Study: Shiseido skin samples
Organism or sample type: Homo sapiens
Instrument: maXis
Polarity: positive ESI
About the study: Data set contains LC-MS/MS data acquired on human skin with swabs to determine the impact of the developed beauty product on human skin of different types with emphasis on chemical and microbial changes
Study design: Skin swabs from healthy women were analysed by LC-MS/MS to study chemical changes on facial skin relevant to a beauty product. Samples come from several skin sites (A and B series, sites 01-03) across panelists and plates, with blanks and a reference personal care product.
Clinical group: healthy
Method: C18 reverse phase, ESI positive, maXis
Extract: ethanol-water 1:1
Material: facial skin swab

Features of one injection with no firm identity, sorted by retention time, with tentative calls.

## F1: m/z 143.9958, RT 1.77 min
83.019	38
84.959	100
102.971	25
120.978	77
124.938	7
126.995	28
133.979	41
Reads as inorganic or metal-containing ion. Confidence 0.80.

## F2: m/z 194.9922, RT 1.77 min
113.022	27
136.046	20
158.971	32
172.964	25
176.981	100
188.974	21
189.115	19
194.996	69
Mass differences fit H2O to 176.981, 2 H2O to 158.971.

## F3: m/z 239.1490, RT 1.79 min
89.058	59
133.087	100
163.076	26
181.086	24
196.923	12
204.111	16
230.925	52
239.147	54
Tentatively pentaethylene glycol, OCCOCCOCCOCCOCCO (C10H22O6, [M+H]+). Confidence 0.57.
Chance of each structure for C10H22O6 [M+H]+: pentaethylene glycol, OCCOCCOCCOCCOCCO: 57% | other: 43%
Annotated peaks: m/z 89.058 C4H9O2+ | m/z 133.087 C6H13O3+ | m/z 239.147 C10H23O6+ (precursor)

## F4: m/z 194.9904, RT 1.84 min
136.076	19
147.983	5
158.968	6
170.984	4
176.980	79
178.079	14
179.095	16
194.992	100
Reads as inorganic or metal-containing ion. Confidence 0.80.

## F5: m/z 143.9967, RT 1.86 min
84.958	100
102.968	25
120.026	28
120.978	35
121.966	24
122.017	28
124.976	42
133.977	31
Reads as inorganic or metal-containing ion. Confidence 0.80.

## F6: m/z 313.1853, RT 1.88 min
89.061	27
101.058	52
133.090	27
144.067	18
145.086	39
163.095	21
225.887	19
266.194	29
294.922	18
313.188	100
Composition C13H29O8+; not identified further. This scan alone may not settle the call.

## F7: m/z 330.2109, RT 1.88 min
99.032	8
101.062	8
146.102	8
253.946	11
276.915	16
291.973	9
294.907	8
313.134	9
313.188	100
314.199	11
Ion formula probably C13H32NO8+. This ion alone may not settle the call. Confidence 0.62.
Annotated peaks: m/z 101.062 C5H9O2+ | m/z 313.188 C13H29O8+

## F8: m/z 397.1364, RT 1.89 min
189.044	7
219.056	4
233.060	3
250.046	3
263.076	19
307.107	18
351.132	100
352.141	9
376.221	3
Mass differences fit CH2O2 to 351.132. Formula candidates: C16H21N4O8+ (80% of fragment height); C21H21N2O6+ (83% of fragment height).

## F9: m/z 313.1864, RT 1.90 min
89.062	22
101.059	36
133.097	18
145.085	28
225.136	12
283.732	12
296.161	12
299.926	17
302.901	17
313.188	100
Composition C13H29O8+; not identified further. This scan alone may not settle the call.

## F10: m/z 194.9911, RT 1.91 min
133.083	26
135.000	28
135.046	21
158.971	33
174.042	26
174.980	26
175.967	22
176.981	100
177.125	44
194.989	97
Ion formula probably C6H4NaO6+. This scan alone may not settle the call.

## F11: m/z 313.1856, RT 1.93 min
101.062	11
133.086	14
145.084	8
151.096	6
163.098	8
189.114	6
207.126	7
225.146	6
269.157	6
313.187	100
Ion formula probably C13H29O8+. This scan alone may not settle the call.

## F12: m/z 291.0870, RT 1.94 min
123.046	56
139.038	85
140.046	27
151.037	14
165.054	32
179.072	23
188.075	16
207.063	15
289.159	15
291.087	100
C15H15O6+; most likely C15H14O6 as [M+H]+. No structure assigned. Likely class: Flavonoids. Confidence 0.88.
Chance of each structure for C15H14O6 [M+H]+: epicatechin, Oc1cc(O)c2c(c1)OC(c1ccc(O)c(O)c1)C(O)C2: 29% | 2-(2,3-dihydroxyphenyl)-3,4-dihydro-2H-chromene-3,5,7-triol, Oc1cc(O)c2c(c1)OC(c1cccc(O)c1O)C(O)C2: 8% | O=C1C=CC(C2Oc3cc(O)cc(O)c3CC2O)CC1=O: 6% | Oc1cc(C2Oc3cccc(O)c3CC2O)cc(O)c1O: 4% | other: 53%
Annotated peaks: m/z 123.046 C7H7O2+ | m/z 139.038 C7H7O3+ | m/z 151.037 C8H7O3+ | m/z 165.054 C9H9O3+ | m/z 179.072 C10H11O3+ | m/z 291.087 C15H15O6+ (precursor)

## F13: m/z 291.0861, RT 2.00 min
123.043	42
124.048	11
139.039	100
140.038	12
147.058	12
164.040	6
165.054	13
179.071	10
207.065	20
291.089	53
Likely epicatechin, Oc1cc(O)c2c(c1)OC(c1ccc(O)c(O)c1)C(O)C2 or a close isomer (C15H14O6, [M+H]+). Confidence 0.82.
Chance of each structure for C15H14O6 [M+H]+: epicatechin, Oc1cc(O)c2c(c1)OC(c1ccc(O)c(O)c1)C(O)C2: 40% | other: 60%
Annotated peaks: m/z 123.043 C7H7O2+ | m/z 139.039 C7H7O3+ | m/z 165.054 C9H9O3+ | m/z 179.071 C10H11O3+ | m/z 207.065 C11H11O4+ | m/z 291.089 C15H15O6+ (precursor)

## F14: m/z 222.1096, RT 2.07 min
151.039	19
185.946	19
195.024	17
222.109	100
Composition C10H17NNaO3+; not identified further. This ion alone may not settle the call.

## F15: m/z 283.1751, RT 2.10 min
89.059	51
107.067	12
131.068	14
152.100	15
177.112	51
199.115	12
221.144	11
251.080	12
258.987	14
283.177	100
[M+H]+ of C12H26O7; a weak lead is Hexaethylene glycol, OCCOCCOCCOCCOCCOCCO or something close to it.

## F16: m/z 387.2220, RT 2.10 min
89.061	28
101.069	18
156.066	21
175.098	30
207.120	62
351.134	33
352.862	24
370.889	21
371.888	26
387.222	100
Fragments with one fitting formula: 89.061 C4H9O2+.

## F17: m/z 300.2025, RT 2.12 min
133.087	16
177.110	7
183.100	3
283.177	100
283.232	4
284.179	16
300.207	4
Likely Hexaethylene glycol, OCCOCCOCCOCCOCCOCCO or a close isomer (C12H26O7, [M+NH4]+). Confidence 0.83.
Chance of each structure for C12H26O7 [M+NH4]+: Hexaethylene glycol, OCCOCCOCCOCCOCCOCCO: 42% | other: 58%
Annotated peaks: m/z 133.087 C6H13O3+ | m/z 283.177 C12H27O7+

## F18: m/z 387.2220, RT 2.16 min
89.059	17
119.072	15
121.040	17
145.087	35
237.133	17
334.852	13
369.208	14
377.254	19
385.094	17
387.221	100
Mass differences fit H2O to 369.208. Fragments with one fitting formula: 89.059 C4H9O2+.

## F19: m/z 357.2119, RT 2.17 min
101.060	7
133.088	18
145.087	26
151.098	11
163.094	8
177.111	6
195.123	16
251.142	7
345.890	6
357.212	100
Ion formula probably C15H33O9+. This scan alone may not settle the call. Confidence 0.79.
Chance of each structure for C15H32O9 [M+H]+: OCCOCCOCC(COCCOCCO)OCCOCCO: 15% | 1,3-bis[2-[2-(2-hydroxyethoxy)ethoxy]ethoxy]propan-2-ol, OCCOCCOCCOCC(O)COCCOCCOCCO: 14% | OCCOCCOCC(COCCO)(COCCO)COCCO: 9% | OCCOCCOCCOCCOCCOCCOCC(O)CO: 6% | COC(O)COCCOCCOCCOCCOCCOCCO: 3% | other: 53%
Annotated peaks: m/z 101.060 C5H9O2+ | m/z 133.088 C6H13O3+ | m/z 145.087 C7H13O3+ | m/z 151.098 C6H15O4+ | m/z 177.111 C8H17O4+ | m/z 195.123 C8H19O5+ | m/z 357.212 C15H33O9+ (precursor)

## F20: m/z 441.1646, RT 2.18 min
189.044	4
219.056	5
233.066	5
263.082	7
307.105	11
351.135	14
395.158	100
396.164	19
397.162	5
Mass differences fit CH2O2 to 395.158. Formula candidates: C23H25N2O7+ (89% of fragment height). Top candidate: [M+H]+ of C23H24N2O7. If C23H25N2O7+: peaks explained: 395.158 C22H23N2O5+, 351.135 C20H19N2O4+, 263.082 C16H11N2O2+, 233.066 C9H13O7+.

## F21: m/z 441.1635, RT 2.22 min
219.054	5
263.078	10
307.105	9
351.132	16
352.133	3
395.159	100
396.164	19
Mass differences fit CH2O2 to 395.159. Formula candidates: C23H25N2O7+ (89% of fragment height); C21H26N2NaO7+ (89% of fragment height). Top candidate: [M+H]+ of C23H24N2O7. If C23H25N2O7+: fragments: 395.159 C22H23N2O5+, 351.132 C20H19N2O4+.

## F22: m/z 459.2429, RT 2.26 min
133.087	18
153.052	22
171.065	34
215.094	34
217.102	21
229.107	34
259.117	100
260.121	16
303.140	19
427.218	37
Mass differences fit CH4O to 427.218.

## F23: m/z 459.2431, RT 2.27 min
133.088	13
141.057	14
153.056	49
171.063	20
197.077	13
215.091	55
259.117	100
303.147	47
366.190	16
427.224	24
No confident match or formula.

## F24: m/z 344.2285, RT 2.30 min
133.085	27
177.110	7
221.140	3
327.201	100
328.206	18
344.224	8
Ion formula probably C14H34NO8+. This ion alone may not settle the call. Confidence 0.83.
Annotated peaks: m/z 133.085 C6H13O3+ | m/z 327.201 C14H31O8+ | m/z 344.224 C14H34NO8+ (precursor)

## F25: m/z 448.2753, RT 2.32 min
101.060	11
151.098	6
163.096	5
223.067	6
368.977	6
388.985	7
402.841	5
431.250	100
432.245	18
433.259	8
Mass differences fit NH3 to 431.250.

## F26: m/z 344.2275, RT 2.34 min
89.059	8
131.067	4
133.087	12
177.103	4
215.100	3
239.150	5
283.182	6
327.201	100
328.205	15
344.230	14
[M+NH4]+ of C14H30O8; a weak lead is heptaethylene glycol, OCCOCCOCCOCCOCCOCCOCCO or something close to it. This ion alone may not settle the call. Confidence 0.53.
Annotated peaks: m/z 89.059 C4H9O2+ | m/z 133.087 C6H13O3+ | m/z 239.150 C10H23O6+ | m/z 327.201 C14H31O8+ | m/z 344.230 C14H34NO8+ (precursor)

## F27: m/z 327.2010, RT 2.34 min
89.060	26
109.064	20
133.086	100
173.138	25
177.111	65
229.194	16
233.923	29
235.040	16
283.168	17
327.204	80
Fragments with one fitting formula: 89.060 C4H9O2+. Formula candidates: C14H31O8+ (45% of fragment height).

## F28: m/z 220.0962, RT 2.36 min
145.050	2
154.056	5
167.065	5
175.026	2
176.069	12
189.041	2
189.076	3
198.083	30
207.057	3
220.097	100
Ion formula probably C12H14NO3+. This scan alone may not settle the call.

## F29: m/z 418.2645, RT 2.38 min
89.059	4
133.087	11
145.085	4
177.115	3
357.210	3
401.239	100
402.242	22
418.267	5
C17H40NO10+; most likely C17H36O10 as [M+NH4]+. No structure assigned. Likely class: Glycerolipids. Confidence 0.86.
Chance of each structure for C17H36O10 [M+NH4]+: OCCOCCOCCOCCOCC(O)COCCOCCOCCO (in silico): 6% | OCCOCCOCCOCCOCCOCC(O)COCCOCCO (in silico): 5% | other: 89%
Annotated peaks: m/z 89.059 C4H9O2+ | m/z 133.087 C6H13O3+ | m/z 145.085 C7H13O3+ | m/z 401.239 C17H37O10+ | m/z 418.267 C17H40NO10+ (precursor)

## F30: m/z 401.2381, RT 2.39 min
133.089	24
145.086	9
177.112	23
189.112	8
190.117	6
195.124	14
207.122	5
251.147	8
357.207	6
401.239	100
C17H37O10+; most likely C17H36O10 as [M+H]+. No structure assigned. Confidence 0.92.
Annotated peaks: m/z 145.086 C7H13O3+ | m/z 177.112 C8H17O4+ | m/z 189.112 C9H17O4+ | m/z 195.124 C8H19O5+ | m/z 207.122 C9H19O5+ | m/z 251.147 C11H23O6+ | m/z 401.239 C17H37O10+ (precursor)
